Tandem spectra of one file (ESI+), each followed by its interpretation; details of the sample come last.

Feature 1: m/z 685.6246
[105.0714,9]
[122.0968,4] <C8H12N+>
[184.0738,4]
[201.1658,4]
[206.1874,5]
[331.2636,15] <C22H35O2+>
[339.2917,5]
[355.2994,5] <C25H39O+>
[384.3274,66] <C26H42NO+>
[385.3281,17]
[386.3417,100] <C26H44NO+>
[387.3445,19]
[388.3586,4] <C26H46NO+>
[400.3198,3]
[401.3566,21]
[402.3666,6]
[403.3672,21] <C26H47N2O+>
[404.3673,5]
[546.4931,4]
[547.4833,3]
[558.4894,9] <C36H64NO3+>
[559.4866,5]
[611.4670,15]
[612.4714,5]
[667.6172,16]
[668.6143,7]
[683.4383,4]
[683.5498,3]
ID: Best ion formula, uncertain: C44H81N2O3+. tR 11.1 min.
Possible structures for C44H80N2O3 [M+H]+ (probability): CCCCCCCCCCCCCCCCCC(=O)NCc1cccc(CNC(=O)CCCCCCCCCCC(O)CCCCCC)c1 26%; none of these 74%

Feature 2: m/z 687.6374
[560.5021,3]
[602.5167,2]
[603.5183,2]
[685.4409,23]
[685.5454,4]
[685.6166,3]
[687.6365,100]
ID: The ion is C42H84N2NaO3+. This ion alone may not settle the call. tR 11.3 min.

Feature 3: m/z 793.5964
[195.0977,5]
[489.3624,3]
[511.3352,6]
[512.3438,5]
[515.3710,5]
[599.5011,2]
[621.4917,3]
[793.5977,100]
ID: Best ion formula, uncertain: C48H82NaO7+. A better scan would help confirm this. tR 12.5 min.

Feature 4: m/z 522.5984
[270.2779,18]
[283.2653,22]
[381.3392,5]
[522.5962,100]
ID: Best ion formula, uncertain: C36H76N+. A better scan would help confirm this. tR 12.8 min.

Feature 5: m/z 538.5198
[196.2059,11] <C13H26N+>
[197.2094,2]
[208.2060,100] <C14H26N+>
[209.2094,16]
[210.2114,1]
[224.2374,2]
[226.2162,17] <C14H28NO+>
[227.2198,3]
[236.2373,24] <C16H30N+>
[237.2402,4]
[254.2484,4] <C16H32NO+>
[312.3252,2]
[490.4992,1]
[502.4980,1]
[520.5099,4] <C34H66NO2+ loss of H2O>
[521.5120,2]
ID: A weak lead: Cer 34:1;O2, C34H67NO3, [M+H]+. tR 11.4 min.

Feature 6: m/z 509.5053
[144.0822,4]
[208.2057,8] <C14H26N+>
[226.2165,23] <C14H28NO+>
[227.2196,4]
[243.2446,3]
[253.2627,10] <C16H33N2+>
[254.2474,97] <C16H32NO+>
[255.2500,13]
[256.2622,10] <C16H34NO+>
[271.2742,17] <C16H35N2O+>
[272.2811,3]
[281.2952,7] <C18H37N2+>
[282.2795,100] <C18H36NO+>
[283.2795,22]
[284.2832,2]
[299.3045,16] <C18H39N2O+>
[300.3092,3]
[309.3257,3]
[310.3106,24] <C20H40NO+>
[311.3166,5]
[327.3390,3]
[507.3485,2]
[509.5088,3] <precursor>
ID: [M+H]+ of C32H64N2O2; a weak lead is N-[2-(tetradecanoylamino)ethyl]hexadecanamide, CCCCCCCCCCCCCCCC(=O)NCCNC(=O)CCCCCCCCCCCCC or something close to it. Class: Fatty Acyls. tR 11.2 min.
Possible structures for C32H64N2O2 [M+H]+ (probability): N-[2-(tetradecanoylamino)ethyl]hexadecanamide, CCCCCCCCCCCCCCCC(=O)NCCNC(=O)CCCCCCCCCCCCC 50%; none of these 50%

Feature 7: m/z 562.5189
[93.0694,2]
[108.0812,2]
[121.1043,1]
[177.1614,2]
[189.1676,1]
[194.1897,3]
[206.1903,100] <C14H24N+>
[207.1937,16]
[208.2026,1]
[224.2015,3]
[234.2240,4]
[282.2786,5] <C18H36NO+>
[310.3105,2]
[356.3478,2]
[544.5095,11] <C36H66NO2+ loss of H2O>
[545.5139,3]
[559.5190,8]
[560.5042,40]
ID: A weak lead: Cer 36:3;O2, C36H67NO3, [M+H]+. tR 11.3 min.

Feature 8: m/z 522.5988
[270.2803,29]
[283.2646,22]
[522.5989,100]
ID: Best ion formula, uncertain: C36H76N+. A better scan would help confirm this. tR 12.9 min.

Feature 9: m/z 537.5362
[254.2483,1]
[281.2953,14] <C18H37N2+>
[282.2792,100] <C18H36NO+>
[283.2826,20]
[284.2852,2]
[299.3064,21] <C18H39N2O+>
[300.3074,5]
[310.3112,1]
[537.5375,3] <precursor>
ID: [M+H]+ of C34H68N2O2; a weak lead is N-[2-(hexadecanoylamino)ethyl]hexadecanamide, CCCCCCCCCCCCCCCC(=O)NCCNC(=O)CCCCCCCCCCCCCCC or something close to it. Class: Fatty Acyls. tR 12.0 min.
Possible structures for C34H68N2O2 [M+H]+ (probability): N-[2-(hexadecanoylamino)ethyl]hexadecanamide, CCCCCCCCCCCCCCCC(=O)NCCNC(=O)CCCCCCCCCCCCCCC 68%; none of these 32%

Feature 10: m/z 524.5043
[82.0654,1]
[121.1016,1]
[182.1906,8] <C12H24N+>
[194.1901,72] <C13H24N+>
[195.1932,12]
[196.2057,11] <C13H26N+>
[197.2098,1]
[206.1913,1]
[207.1930,3]
[208.2058,100] <C14H26N+>
[209.2088,13]
[210.2142,2]
[212.2015,14] <C13H26NO+>
[213.2044,2]
[222.2211,4] <C15H28N+>
[226.2170,19] <C14H28NO+>
[227.2206,3]
[240.2295,1]
[298.3100,2]
[476.4780,1]
[488.4811,1]
[506.4960,4]
[507.4965,1]
[522.5980,14]
ID: A weak lead: Cer 33:1;O2, C33H65NO3, [M+H]+. tR 11.1 min.

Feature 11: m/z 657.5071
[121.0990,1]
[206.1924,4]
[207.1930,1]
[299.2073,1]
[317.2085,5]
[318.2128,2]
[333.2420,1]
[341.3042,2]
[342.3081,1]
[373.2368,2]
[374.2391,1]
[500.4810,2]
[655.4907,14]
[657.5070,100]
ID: The ion is C39H70NaO6+. tR 10.9 min.

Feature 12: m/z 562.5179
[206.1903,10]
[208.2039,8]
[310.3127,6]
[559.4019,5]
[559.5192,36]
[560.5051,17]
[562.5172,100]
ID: Best ion formula, uncertain: C36H68NO3+. A better scan would help confirm this. tR 11.7 min.

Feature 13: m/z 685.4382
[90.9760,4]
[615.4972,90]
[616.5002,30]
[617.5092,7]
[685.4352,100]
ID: Best ion formula, uncertain: C42H63NaO4P+. This ion alone may not settle the call. Some main peaks are unassigned, so the spectrum may be mixed. tR 12.0 min.

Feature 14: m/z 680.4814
[184.0731,22] <C5H15NO4P+>
[185.0772,15]
[495.2663,87] <C30H40O4P+>
[496.2675,33]
[551.3297,100] <C34H48O4P+>
[552.3298,45]
[607.3909,70] <C38H56O4P+ loss of C4H11N>
[608.3905,43]
[663.4689,37]
[664.4592,27] <C42H65O4P+•>
ID: Best ion formula, uncertain: C42H67NO4P+. Class: Organic phosphoric acids and derivatives. tR 11.8 min.

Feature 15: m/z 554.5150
[107.0854,1]
[121.0995,1]
[196.2052,25] <C13H26N+>
[197.2078,3]
[208.2061,100] <C14H26N+>
[209.2086,15]
[210.2169,1]
[226.2164,16] <C14H28NO+>
[227.2190,2]
[310.3106,1]
[506.4936,2]
[507.4973,1]
[518.4922,4]
[519.4966,1]
[536.5021,2]
[551.6337,12]
[552.6342,3]
ID: Ion C34H68NO4+, likely [M+H]+ of C34H67NO4; structure open. tR 11.0 min.

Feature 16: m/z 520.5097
[196.2061,11] <C13H26N+>
[197.2097,1]
[208.2062,100] <C14H26N+>
[209.2093,15]
[210.2126,1]
[226.2164,17] <C14H28NO+>
[227.2199,3]
[236.2370,6] <C16H30N+>
[254.2490,1]
[312.3242,2]
[520.5112,2] <precursor>
ID: Probably Cer 34:1;O2, C34H67NO3, as [M+H-H2O]+. tR 11.4 min.

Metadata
Source given for the study: food metagenome
Mass spectrometer: maXis
This injection: extract: ethanol-water (19:1); method: C18 reverse phase, positive ESI, maXis Impact HD; material: silkworm
Study: GFOP - Food - Italy - Italy plate2
